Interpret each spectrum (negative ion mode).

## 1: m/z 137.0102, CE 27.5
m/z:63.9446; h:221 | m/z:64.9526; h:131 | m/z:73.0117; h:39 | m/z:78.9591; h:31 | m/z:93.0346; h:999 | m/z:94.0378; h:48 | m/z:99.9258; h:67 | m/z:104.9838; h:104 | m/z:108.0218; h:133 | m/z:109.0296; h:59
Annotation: Likely formula C4H10OS2 ([M-H]-, ion C4H9OS2-).

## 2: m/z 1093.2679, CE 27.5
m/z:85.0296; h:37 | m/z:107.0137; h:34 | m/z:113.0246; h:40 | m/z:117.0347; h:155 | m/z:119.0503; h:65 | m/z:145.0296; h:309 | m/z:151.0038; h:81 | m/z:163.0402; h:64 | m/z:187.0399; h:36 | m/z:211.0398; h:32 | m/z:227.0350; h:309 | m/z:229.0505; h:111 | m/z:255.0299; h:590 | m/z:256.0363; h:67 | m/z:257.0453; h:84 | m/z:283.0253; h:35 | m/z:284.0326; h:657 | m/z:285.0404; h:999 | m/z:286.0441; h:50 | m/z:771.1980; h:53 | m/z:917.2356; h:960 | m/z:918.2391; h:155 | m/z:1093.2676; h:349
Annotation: Main product ions: 917.2356 C42H45O23-, 285.0404 C15H9O6-, 145.0296 C9H5O2-. Likely formula C48H54O29 ([M-H]-, ion C48H53O29-). Likely class: Flavonoids. Estimated probability 0.89.

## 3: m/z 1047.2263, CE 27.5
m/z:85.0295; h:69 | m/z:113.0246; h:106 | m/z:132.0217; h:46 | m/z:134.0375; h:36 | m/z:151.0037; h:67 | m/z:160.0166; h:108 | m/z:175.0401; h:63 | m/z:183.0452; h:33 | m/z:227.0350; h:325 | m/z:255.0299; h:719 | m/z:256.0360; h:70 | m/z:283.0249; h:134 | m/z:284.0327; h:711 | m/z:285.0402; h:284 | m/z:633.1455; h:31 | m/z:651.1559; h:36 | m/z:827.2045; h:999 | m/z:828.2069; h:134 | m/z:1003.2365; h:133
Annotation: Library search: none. No confident formula. Neutral losses: CO2 to 1003.2365. By mass alone: 113.0246 C5H5O3-, 85.0295 C4H5O2-.

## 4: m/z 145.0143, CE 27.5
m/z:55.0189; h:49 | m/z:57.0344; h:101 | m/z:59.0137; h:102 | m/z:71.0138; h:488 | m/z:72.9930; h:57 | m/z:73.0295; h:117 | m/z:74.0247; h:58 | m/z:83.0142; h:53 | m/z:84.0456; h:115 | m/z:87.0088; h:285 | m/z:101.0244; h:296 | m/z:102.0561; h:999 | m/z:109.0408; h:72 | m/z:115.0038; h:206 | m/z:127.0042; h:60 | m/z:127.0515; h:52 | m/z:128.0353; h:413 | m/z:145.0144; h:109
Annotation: Likely formula C5H6O5 ([M-H]-, ion C5H5O5-). Estimated probability 0.99.
Chance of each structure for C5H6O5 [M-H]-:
  3-hydroxy-3-(hydroxymethyl)oxolane-2,5-dione, O=C1CC(O)(CO)C(=O)O1 (0.08)
  3,4-dihydroxy-5-oxooxolane-2-carbaldehyde, O=CC1OC(=O)C(O)C1O (0.07)
  2,5-dihydroxy-3,4-dioxopentanal, O=CC(O)C(=O)C(=O)CO (0.06)
  none of these (0.79)

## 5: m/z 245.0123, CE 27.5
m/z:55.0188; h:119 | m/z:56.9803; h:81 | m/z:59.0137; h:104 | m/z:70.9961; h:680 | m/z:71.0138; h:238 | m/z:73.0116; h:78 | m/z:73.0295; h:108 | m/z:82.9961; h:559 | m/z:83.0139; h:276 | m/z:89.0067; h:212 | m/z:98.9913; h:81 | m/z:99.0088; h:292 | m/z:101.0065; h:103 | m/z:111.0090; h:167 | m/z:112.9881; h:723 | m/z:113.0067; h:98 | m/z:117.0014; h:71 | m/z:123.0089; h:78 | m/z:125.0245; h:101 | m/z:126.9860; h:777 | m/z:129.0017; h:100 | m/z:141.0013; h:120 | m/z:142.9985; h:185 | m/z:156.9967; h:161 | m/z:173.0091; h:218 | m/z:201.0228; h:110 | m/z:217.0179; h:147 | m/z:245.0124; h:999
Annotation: Fragments: 126.9860 C5H3O2S-, 112.9881 C4HO4-, 82.9961 C4H3S-, 70.9961 C3H3S-. Tentative composition C9H9O6S-. Estimated probability 0.81.

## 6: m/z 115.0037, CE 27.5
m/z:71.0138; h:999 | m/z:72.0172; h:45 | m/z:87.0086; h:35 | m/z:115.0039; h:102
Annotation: Tentatively Fumaric acid, O=C(O)C=CC(=O)O (C4H4O4, [M-H]-). Estimated probability 0.64.
Chance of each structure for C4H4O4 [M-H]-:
  Fumaric acid, O=C(O)C=CC(=O)O (0.64)
  2-formyl-3-hydroxyprop-2-enoic acid, O=CC(=CO)C(=O)O (0.03)
  O=CC=C(O)C(=O)O (in silico) (0.03)
  none of these (0.30)

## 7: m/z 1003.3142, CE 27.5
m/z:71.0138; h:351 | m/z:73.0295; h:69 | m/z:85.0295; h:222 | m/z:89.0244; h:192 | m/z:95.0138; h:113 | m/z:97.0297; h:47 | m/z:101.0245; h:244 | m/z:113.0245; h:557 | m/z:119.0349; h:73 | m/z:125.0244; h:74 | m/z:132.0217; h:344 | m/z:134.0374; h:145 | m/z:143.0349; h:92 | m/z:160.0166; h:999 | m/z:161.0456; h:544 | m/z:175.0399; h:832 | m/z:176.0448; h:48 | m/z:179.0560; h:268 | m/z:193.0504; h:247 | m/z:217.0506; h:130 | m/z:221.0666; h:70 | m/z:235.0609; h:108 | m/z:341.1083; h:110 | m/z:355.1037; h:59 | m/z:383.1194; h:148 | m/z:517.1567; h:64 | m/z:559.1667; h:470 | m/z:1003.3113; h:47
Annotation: Likely formula C40H60O29 ([M-H]-, ion C40H59O29-). Estimated probability 0.87.

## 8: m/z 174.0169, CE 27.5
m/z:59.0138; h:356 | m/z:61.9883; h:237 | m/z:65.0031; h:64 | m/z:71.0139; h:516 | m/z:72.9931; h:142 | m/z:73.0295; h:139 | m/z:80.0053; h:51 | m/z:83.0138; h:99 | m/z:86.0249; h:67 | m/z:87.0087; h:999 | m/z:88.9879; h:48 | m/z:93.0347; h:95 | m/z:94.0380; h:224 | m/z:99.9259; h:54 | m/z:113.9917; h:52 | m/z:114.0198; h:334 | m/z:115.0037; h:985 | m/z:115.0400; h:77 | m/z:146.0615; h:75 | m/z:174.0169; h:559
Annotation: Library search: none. No confident formula. By mass alone: 115.0037 C4H3O4-, 71.0139 C3H3O2-, 59.0138 C2H3O2-.

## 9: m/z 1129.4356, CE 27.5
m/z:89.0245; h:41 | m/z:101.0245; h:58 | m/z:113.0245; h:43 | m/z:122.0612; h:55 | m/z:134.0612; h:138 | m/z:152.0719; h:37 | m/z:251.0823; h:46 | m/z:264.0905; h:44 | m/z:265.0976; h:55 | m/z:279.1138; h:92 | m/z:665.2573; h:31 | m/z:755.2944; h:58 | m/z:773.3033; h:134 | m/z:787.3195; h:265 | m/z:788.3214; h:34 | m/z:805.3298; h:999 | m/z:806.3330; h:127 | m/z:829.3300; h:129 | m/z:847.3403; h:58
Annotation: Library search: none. No confident formula. Neutral losses: C12H20O10 to 805.3298. By mass alone: 122.0612 C7H8NO-, 101.0245 C4H5O3-.

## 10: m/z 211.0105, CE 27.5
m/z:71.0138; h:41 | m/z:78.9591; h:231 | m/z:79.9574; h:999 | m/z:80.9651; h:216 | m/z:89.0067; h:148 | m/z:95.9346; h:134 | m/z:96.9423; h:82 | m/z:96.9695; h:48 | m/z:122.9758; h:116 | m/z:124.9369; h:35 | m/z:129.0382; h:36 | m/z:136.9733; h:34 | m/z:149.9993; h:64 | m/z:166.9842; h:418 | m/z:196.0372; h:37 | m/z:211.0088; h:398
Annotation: Fragment formulas: 166.9842 C4H7O3S2-, 122.9758 C2H3O4S-, 89.0067 C3H5OS-, 80.9651 HO3S-. Likely formula C6H12O4S2 ([M-H]-, ion C6H11O4S2-). Estimated probability 0.87.

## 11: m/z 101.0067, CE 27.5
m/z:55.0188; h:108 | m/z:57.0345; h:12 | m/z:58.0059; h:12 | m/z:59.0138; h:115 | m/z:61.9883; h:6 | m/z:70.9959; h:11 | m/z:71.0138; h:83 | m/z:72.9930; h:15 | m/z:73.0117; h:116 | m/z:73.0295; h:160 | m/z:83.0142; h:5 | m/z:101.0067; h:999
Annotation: Likely formula C4H6OS ([M-H]-, ion C4H5OS-).

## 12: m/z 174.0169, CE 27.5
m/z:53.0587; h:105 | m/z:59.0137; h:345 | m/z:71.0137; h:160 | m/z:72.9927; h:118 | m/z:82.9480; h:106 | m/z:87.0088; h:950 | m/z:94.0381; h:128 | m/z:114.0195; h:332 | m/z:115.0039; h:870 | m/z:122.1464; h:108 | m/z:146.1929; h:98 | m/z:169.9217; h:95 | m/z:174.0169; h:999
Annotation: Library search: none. No confident formula. By mass alone: 115.0039 C4H3O4-, 71.0137 C3H3O2-, 59.0137 C2H3O2-.

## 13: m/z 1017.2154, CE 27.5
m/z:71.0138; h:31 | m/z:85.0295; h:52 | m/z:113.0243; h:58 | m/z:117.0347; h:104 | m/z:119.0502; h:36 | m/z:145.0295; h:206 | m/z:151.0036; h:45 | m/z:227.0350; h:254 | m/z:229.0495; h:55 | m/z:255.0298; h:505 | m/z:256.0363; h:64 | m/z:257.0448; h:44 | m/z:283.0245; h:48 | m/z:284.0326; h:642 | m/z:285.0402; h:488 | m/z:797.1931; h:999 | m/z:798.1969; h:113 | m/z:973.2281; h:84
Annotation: Likely formula C45H46O27 ([M-H]-, ion C45H45O27-). Estimated probability 0.88.

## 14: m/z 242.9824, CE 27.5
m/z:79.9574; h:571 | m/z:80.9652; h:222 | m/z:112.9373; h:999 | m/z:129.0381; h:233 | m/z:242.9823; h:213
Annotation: Fragments: 129.0381 C6H9OS-, 112.9373 HO3S2-. Tentative composition C6H11O4S3-. Estimated probability 0.74.

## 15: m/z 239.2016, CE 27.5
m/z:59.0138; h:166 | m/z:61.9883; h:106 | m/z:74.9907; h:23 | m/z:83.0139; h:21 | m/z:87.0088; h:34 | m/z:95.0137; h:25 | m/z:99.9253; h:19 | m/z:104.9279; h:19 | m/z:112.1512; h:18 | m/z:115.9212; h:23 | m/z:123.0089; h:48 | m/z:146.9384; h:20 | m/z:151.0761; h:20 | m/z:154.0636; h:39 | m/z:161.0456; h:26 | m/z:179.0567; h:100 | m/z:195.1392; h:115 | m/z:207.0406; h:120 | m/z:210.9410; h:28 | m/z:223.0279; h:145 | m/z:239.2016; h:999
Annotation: Ion formula C15H27O2-; adduct and structure open.

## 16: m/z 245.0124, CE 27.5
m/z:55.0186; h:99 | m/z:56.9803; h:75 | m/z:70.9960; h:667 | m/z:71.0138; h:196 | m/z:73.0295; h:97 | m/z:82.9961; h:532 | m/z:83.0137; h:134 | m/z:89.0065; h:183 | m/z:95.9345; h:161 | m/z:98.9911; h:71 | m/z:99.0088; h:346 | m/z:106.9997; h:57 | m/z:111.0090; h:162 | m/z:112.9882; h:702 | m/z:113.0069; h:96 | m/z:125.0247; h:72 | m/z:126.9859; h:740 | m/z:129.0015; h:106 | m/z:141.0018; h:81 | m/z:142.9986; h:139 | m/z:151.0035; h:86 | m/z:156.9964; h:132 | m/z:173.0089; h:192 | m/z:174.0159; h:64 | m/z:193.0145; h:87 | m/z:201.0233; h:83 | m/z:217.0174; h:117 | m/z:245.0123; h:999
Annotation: Peaks explained: 126.9859 C5H3O2S-, 112.9882 C4HO4-, 82.9961 C4H3S-, 70.9960 C3H3S-. Tentative composition C9H9O6S-. Estimated probability 0.81.

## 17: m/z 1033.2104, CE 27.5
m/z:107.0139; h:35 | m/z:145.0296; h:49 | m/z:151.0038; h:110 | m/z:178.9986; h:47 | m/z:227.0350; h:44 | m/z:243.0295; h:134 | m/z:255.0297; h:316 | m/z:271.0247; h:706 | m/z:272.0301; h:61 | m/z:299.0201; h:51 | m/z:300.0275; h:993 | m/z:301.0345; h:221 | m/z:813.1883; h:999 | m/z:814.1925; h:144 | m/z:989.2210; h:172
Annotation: Likely formula C45H46O28 ([M-H]-, ion C45H45O28-). Estimated probability 0.84.

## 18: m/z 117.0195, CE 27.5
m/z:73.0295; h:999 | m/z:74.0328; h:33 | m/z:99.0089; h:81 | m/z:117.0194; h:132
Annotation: Likely Succinic acid, O=C(O)CCC(=O)O (C4H6O4, [M-H]-). Estimated probability 0.72.
Chance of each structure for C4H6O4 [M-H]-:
  Succinic acid, O=C(O)CCC(=O)O (0.72)
  none of these (0.28)

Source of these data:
Species named by the depositors: Allium macrostemon
Mass spectrometer: Q Exactive
Title: Reference metabolome of Allium macrostemon, several tissues, redundant spectra removed
